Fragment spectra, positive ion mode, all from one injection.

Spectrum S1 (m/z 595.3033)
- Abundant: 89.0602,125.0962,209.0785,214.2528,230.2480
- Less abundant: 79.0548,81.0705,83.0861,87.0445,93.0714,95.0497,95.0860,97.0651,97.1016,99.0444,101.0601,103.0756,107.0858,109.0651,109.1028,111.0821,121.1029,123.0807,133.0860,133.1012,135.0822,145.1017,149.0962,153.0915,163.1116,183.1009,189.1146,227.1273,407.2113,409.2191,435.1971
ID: Fragments with one fitting formula: 149.0962 C10H13O+, 145.1017 C11H13+, 125.0962 C8H13O+, 123.0807 C8H11O+, 109.0651 C7H9O+, 107.0858 C8H11+, 103.0756 C5H11O2+, 101.0601 C5H9O2+, 99.0444 C5H7O2+, 97.1016 C7H13+, 97.0651 C6H9O+, 95.0860 C7H11+, 95.0497 C6H7O+, 89.0602 C4H9O2+, 87.0445 C4H7O2+, 83.0861 C6H11+, 81.0705 C6H9+, 79.0548 C6H7+. RT 283 s.

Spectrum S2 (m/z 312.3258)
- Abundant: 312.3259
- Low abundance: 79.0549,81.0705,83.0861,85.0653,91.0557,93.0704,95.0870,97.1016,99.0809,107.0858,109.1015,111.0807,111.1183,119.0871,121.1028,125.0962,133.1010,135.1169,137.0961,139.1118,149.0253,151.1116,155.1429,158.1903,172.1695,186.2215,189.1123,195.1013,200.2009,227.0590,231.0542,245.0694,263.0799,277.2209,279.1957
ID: Best ion formula, uncertain: C20H42NO+. (p = 0.61). RT 286 s.
Fragment ions: 312.3259 C20H42NO+ precursor; 200.2009 C12H26NO+; 186.2215 C12H28N+; 172.1695 C10H22NO+; 158.1903 C10H24N+; 155.1429 C10H19O+; 139.1118 C9H15O+; 135.1169 C10H15+; 125.0962 C8H13O+; 111.0807 C7H11O+; 109.1015 C8H13+; 107.0858 C8H11+; 99.0809 C6H11O+; 97.1016 C7H13+; 93.0704 C7H9+; 85.0653 C5H9O+; 83.0861 C6H11+; 81.0705 C6H9+; 79.0549 C6H7+

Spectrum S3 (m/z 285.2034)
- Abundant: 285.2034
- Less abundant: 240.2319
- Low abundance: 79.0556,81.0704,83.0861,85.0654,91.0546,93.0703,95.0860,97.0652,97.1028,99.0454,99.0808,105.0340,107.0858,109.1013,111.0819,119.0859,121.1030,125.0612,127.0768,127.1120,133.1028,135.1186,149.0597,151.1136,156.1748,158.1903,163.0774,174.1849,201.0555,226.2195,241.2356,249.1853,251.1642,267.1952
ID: Ion formula C14H30NaO4+; adduct and structure open. Another ion of the same compound would help confirm this. RT 286 s.

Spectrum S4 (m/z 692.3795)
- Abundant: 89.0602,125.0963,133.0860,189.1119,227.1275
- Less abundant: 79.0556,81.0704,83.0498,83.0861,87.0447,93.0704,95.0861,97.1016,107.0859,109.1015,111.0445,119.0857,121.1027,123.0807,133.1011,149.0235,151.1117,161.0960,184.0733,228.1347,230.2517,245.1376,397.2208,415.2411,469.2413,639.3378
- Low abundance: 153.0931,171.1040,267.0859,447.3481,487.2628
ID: Fragments with one fitting formula: 125.0963 C8H13O+, 123.0807 C8H11O+, 119.0857 C9H11+, 111.0445 C6H7O2+, 109.1015 C8H13+, 107.0859 C8H11+, 97.1016 C7H13+, 95.0861 C7H11+, 93.0704 C7H9+, 89.0602 C4H9O2+, 87.0447 C4H7O2+, 83.0861 C6H11+, 83.0498 C5H7O+, 81.0704 C6H9+. Formula candidates: C40H54NO9+ 0.42. RT 287 s.

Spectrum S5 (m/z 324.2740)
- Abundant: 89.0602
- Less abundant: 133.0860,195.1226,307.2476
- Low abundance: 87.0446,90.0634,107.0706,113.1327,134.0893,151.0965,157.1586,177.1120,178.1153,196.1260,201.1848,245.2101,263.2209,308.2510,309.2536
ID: Likely CCCCCCCCOCCOCCOCCOCCO (C16H34O5, [M+NH4]+). (p = 0.71). RT 287 s.
Candidates for C16H34O5 [M+NH4]+, with the chance of each: CCCCCCCCOCCOCCOCCOCCO, p=71%; other, p=29%
Fragment ions: 307.2476 C16H35O5+ loss of NH3; 195.1226 C8H19O5+ (piece *OCCOCCOCCOCCO); 177.1120 C8H17O4+ (piece *CCOCCOCCOCCO); 151.0965 C6H15O4+ (piece *OCCOCCOCCO); 107.0706 C4H11O3+ (piece *OCCOCCO); 89.0602 C4H9O2+ (piece *CCOCCO)

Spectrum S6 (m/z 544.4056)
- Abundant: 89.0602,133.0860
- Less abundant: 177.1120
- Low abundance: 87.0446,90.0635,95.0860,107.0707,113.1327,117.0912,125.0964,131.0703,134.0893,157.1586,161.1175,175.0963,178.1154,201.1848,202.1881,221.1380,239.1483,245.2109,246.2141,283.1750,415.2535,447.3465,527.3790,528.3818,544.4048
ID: [M+NH4]+ of C26H54O10; best candidate, uncertain: CCCCCCCCOCCOCCOCCOCCOCCOCCOCCOCCOCCO. (p = 0.65). RT 289 s.
Candidates for C26H54O10 [M+NH4]+, with the chance of each: CCCCCCCCOCCOCCOCCOCCOCCOCCOCCOCCOCCO, p=65%; CCCCC(CC)COCCOCCOCCOCCOCCOCCOCCOCCOCCO, p=4%; other, p=31%
Fragment ions: 544.4048 C26H58NO10+ precursor; 527.3790 C26H55O10+ loss of NH3; 245.2109 C14H29O3+; 201.1848 C12H25O2+; 177.1120 C8H17O4+; 157.1586 C10H21O+; 117.0912 C6H13O2+; 113.1327 C8H17+; 89.0602 C4H9O2+; 87.0446 C4H7O2+

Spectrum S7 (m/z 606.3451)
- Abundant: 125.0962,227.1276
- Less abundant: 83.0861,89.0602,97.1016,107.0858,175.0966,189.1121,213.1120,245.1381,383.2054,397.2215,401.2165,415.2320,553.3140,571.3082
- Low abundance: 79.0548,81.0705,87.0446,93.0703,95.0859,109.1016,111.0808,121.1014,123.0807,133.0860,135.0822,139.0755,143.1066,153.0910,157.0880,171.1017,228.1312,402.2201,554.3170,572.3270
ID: Best ion formula, uncertain: C29H52NO12+. RT 289 s.
Fragment ions: 415.2320 C21H35O8+; 401.2165 C20H33O8+; 397.2215 C21H33O7+; 383.2054 C20H31O7+; 245.1381 C12H21O5+; 227.1276 C12H19O4+; 213.1120 C11H17O4+; 189.1121 C9H17O4+; 175.0966 C8H15O4+; 171.1017 C9H15O3+; 153.0910 C9H13O2+; 143.1066 C8H15O2+; 139.0755 C8H11O2+; 125.0962 C8H13O+; 123.0807 C8H11O+; 121.1014 C9H13+; 111.0808 C7H11O+; 109.1016 C8H13+; 107.0858 C8H11+; 97.1016 C7H13+; 95.0859 C7H11+; 93.0703 C7H9+; 89.0602 C4H9O2+; 87.0446 C4H7O2+; 83.0861 C6H11+; 81.0705 C6H9+; 79.0548 C6H7+

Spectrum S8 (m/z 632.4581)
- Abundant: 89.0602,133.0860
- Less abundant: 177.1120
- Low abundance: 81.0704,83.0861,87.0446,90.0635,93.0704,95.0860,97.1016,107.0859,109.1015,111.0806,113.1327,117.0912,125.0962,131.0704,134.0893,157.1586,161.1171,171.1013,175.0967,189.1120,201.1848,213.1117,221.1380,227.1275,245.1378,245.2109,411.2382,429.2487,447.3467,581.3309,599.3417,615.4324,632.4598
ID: Tentatively CCCCCCCCOCCOCCOCCOCCOCCOCCOCCOCCOCCOCCOCCO or a related isomer (C30H62O12, [M+NH4]+). (p = 0.51). RT 290 s.
Candidates for C30H62O12 [M+NH4]+, with the chance of each: CCCCCCCCOCCOCCOCCOCCOCCOCCOCCOCCOCCOCCOCCO, p=37%; other, p=63%
Fragment ions: 632.4598 C30H66NO12+ precursor; 245.2109 C14H29O3+; 227.1275 C12H19O4+; 201.1848 C12H25O2+; 189.1120 C9H17O4+; 177.1120 C8H17O4+; 157.1586 C10H21O+; 125.0962 C8H13O+; 117.0912 C6H13O2+; 113.1327 C8H17+; 97.1016 C7H13+; 89.0602 C4H9O2+; 87.0446 C4H7O2+

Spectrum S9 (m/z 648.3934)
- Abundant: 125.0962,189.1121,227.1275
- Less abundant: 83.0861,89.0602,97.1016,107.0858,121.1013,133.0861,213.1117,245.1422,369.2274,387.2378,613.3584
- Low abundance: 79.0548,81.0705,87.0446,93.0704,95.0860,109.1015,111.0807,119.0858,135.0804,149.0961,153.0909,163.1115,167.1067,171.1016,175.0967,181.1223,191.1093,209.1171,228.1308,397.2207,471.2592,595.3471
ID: Best ion formula, uncertain: C32H58NO12+. A better scan would help confirm this. (p = 0.58). RT 290 s.
Fragment ions: 613.3584 C32H53O11+ loss of H2O + NH3; 595.3471 C32H51O10+ loss of 2 H2O + NH3; 471.2592 C24H39O9+; 397.2207 C21H33O7+; 387.2378 C20H35O7+; 369.2274 C20H33O6+; 245.1422 C15H19NO2+•; 227.1275 C12H19O4+; 213.1117 C11H17O4+; 209.1171 C12H17O3+; 189.1121 C9H17O4+; 181.1223 C11H17O2+; 175.0967 C8H15O4+; 171.1016 C9H15O3+; 167.1067 C10H15O2+; 163.1115 C11H15O+; 153.0909 C9H13O2+; 149.0961 C10H13O+; 135.0804 C9H11O+; 125.0962 C8H13O+; 121.1013 C9H13+; 119.0858 C9H11+; 111.0807 C7H11O+; 109.1015 C8H13+; 107.0858 C8H11+; 97.1016 C7H13+; 95.0860 C7H11+; 93.0704 C7H9+; 89.0602 C4H9O2+; 87.0446 C4H7O2+; 83.0861 C6H11+; 81.0705 C6H9+; 79.0548 C6H7+

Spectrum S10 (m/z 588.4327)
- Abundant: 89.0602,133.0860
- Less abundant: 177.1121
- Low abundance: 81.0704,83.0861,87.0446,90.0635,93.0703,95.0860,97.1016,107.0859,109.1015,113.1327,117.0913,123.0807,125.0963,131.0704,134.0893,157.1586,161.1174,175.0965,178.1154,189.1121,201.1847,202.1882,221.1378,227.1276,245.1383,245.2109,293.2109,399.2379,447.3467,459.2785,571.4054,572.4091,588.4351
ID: Fragments with one fitting formula: 125.0963 C8H13O+, 117.0913 C6H13O2+, 89.0602 C4H9O2+, 87.0446 C4H7O2+. RT 290 s.

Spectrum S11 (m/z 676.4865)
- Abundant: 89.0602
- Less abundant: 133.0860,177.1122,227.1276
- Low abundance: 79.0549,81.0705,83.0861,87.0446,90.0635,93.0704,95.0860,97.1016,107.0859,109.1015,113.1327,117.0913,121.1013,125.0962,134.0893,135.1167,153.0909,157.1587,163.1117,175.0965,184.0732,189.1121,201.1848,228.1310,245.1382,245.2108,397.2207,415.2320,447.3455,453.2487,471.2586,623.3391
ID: Tentatively CCCCCCCCOCCOCCOCCOCCOCCOCCOCCOCCOCCOCCOCCOCCO or a related isomer (C32H66O13, [M+NH4]+). (p = 0.51). RT 291 s.
Candidates for C32H66O13 [M+NH4]+, with the chance of each: CCCCCCCCOCCOCCOCCOCCOCCOCCOCCOCCOCCOCCOCCOCCO, p=37%; other, p=63%
Fragment ions: 245.2108 C14H29O3+; 245.1382 C12H21O5+; 227.1276 C12H19O4+; 201.1848 C12H25O2+; 189.1121 C9H17O4+; 177.1122 C8H17O4+; 163.1117 C11H15O+; 157.1587 C10H21O+; 125.0962 C8H13O+; 121.1013 C9H13+; 117.0913 C6H13O2+; 109.1015 C8H13+; 107.0859 C8H11+; 97.1016 C7H13+; 95.0860 C7H11+; 89.0602 C4H9O2+; 87.0446 C4H7O2+; 83.0861 C6H11+; 81.0705 C6H9+

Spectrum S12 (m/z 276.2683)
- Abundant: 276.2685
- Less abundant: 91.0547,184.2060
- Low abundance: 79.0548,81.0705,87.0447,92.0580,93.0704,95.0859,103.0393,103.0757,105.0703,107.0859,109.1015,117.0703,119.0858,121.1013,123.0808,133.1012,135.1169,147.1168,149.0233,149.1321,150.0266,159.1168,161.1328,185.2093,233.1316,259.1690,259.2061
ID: Likely formula C19H34N ([M]+, ion C19H34N+). (p = 0.73). RT 291 s.
Candidates for C19H34N [M]+, with the chance of each: Benzyl-dimethyl-decylammonium, CCCCCCCCCC[N+](C)(C)Cc1ccccc1, p=29%; other, p=71%
Fragment ions: 276.2685 C19H34N+ precursor; 184.2060 C12H26N+ loss of C7H8; 91.0547 C7H7+

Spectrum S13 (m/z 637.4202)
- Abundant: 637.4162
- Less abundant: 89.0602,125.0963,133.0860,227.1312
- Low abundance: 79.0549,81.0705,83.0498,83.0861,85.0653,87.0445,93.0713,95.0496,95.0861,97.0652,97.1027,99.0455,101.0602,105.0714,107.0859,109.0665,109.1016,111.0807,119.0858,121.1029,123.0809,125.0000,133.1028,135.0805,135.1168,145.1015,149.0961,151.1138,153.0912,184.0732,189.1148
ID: Fragments with one fitting formula: 149.0961 C10H13O+, 145.1015 C11H13+, 135.1168 C10H15+, 135.0805 C9H11O+, 125.0963 C8H13O+, 123.0809 C8H11O+, 119.0858 C9H11+, 111.0807 C7H11O+, 109.1016 C8H13+, 107.0859 C8H11+, 101.0602 C5H9O2+, 97.0652 C6H9O+, 95.0861 C7H11+, 95.0496 C6H7O+, 89.0602 C4H9O2+, 87.0445 C4H7O2+, 85.0653 C5H9O+, 83.0861 C6H11+, 83.0498 C5H7O+, 81.0705 C6H9+, 79.0549 C6H7+. RT 292 s.

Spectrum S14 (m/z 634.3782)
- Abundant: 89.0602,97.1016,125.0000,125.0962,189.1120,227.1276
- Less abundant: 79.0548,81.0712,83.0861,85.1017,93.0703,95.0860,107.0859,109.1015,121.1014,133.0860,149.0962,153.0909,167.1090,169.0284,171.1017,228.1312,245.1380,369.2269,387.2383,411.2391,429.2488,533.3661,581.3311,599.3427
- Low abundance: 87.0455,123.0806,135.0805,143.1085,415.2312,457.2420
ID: Best ion formula, uncertain: C31H56NO12+. (p = 0.61). RT 293 s.
Fragment ions: 599.3427 C31H51O11+ loss of H2O + NH3; 581.3311 C31H49O10+ loss of 2 H2O + NH3; 533.3661 C28H53O9+; 457.2420 C23H37O9+; 429.2488 C22H37O8+; 415.2312 C21H35O8+; 411.2391 C22H35O7+; 387.2383 C20H35O7+; 369.2269 C20H33O6+; 245.1380 C12H21O5+; 227.1276 C12H19O4+; 189.1120 C9H17O4+; 171.1017 C9H15O3+; 153.0909 C9H13O2+; 149.0962 C10H13O+; 135.0805 C9H11O+; 125.0962 C8H13O+; 123.0806 C8H11O+; 121.1014 C9H13+; 109.1015 C8H13+; 107.0859 C8H11+; 97.1016 C7H13+; 95.0860 C7H11+; 93.0703 C7H9+; 89.0602 C4H9O2+; 85.1017 C6H13+; 83.0861 C6H11+; 79.0548 C6H7+

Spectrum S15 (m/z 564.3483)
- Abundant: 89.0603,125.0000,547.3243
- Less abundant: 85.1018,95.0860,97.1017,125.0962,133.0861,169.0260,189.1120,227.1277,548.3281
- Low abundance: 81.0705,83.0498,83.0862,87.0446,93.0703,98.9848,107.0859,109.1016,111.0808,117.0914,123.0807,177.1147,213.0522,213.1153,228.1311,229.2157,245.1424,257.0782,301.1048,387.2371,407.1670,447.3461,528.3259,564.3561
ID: Mass differences fit NH3 to 547.3243. Fragments with one fitting formula: 125.0962 C8H13O+, 123.0807 C8H11O+, 117.0914 C6H13O2+, 111.0808 C7H11O+, 109.1016 C8H13+, 107.0859 C8H11+, 97.1017 C7H13+, 95.0860 C7H11+, 93.0703 C7H9+, 89.0603 C4H9O2+, 87.0446 C4H7O2+, 85.1018 C6H13+, 83.0862 C6H11+, 83.0498 C5H7O+, 81.0705 C6H9+. RT 294 s.

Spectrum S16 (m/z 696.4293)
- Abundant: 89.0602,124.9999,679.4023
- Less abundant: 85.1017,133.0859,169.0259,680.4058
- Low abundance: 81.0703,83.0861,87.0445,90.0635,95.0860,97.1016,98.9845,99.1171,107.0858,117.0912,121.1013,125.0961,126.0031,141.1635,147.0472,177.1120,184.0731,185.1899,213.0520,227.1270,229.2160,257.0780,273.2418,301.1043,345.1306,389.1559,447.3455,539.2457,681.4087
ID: Mass differences fit NH3 to 679.4023. Fragments with one fitting formula: 117.0912 C6H13O2+, 89.0602 C4H9O2+, 87.0445 C4H7O2+, 85.1017 C6H13+. Formula candidates: C35H63NNaO11+ 0.26. RT 296 s.

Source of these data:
Source given for the study: environmental samples
Acquired on: Q-Exactive
Preparation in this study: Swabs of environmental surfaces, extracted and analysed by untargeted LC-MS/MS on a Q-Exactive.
Material: environmental swab
Setting: human habitat
Dataset: MS Human Habitat Group 2
